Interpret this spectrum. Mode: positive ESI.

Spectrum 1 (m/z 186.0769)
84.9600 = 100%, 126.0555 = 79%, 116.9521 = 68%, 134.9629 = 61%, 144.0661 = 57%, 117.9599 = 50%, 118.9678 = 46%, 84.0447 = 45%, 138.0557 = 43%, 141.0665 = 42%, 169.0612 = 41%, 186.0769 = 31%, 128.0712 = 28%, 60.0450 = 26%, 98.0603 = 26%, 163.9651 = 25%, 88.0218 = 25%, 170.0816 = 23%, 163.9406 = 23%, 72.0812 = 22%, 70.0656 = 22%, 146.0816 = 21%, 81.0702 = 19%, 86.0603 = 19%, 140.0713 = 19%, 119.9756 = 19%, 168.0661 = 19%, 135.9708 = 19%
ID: Best ion formula, uncertain: C8H12NO4+. Much of the strong signal is not assigned to this ion. Elutes at 54 s.

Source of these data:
Acquired on: Q Exactive
Run type: blank
Method: blank injection
Data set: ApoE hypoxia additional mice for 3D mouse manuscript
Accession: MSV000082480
